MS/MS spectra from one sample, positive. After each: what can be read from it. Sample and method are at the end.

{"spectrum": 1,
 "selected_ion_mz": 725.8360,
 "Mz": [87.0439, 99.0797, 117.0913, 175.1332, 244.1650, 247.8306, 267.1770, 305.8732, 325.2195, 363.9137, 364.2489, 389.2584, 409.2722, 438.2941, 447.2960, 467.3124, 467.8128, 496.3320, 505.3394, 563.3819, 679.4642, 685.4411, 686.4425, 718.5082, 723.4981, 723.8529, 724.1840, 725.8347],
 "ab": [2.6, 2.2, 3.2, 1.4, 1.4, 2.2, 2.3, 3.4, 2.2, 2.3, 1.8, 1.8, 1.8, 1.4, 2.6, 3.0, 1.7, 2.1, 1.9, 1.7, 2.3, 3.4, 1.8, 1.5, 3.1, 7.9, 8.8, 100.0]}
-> Low-mass fragments fit 117.0913 C6H13O2+, 87.0439 C4H7O2+. No confident formula. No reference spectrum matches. Elutes at 10.8 min.

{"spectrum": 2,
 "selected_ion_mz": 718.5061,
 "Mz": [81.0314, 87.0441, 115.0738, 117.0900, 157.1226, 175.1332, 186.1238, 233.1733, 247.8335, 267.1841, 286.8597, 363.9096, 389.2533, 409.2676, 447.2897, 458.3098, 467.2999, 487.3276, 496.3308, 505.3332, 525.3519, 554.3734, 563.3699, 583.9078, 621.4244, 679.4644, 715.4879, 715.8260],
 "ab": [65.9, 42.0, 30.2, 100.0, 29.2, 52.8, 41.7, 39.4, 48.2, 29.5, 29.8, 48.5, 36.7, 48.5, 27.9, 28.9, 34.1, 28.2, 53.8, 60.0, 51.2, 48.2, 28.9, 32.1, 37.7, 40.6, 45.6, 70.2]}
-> Low-mass fragments fit 157.1226 C9H17O2+, 87.0441 C4H7O2+. No confident formula. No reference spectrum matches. Elutes at 10.8 min.

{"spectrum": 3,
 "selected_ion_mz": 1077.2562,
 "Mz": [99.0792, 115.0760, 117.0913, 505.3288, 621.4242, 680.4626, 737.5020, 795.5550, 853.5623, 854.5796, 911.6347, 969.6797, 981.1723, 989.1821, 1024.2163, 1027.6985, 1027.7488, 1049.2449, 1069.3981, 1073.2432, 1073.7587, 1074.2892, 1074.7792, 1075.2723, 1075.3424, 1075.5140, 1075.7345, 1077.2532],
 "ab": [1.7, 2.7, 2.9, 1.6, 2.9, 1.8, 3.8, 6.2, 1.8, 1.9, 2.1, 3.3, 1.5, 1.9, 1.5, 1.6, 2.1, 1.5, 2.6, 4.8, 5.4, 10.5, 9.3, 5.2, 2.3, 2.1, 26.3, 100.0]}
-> Low-mass fragments fit 117.0913 C6H13O2+, 115.0760 C6H11O2+. No confident formula. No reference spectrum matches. Elutes at 10.8 min.

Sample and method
Organism: Homo sapiens
MS platform: maXis
Material: feces
Dataset: Danone fermentation study
Repository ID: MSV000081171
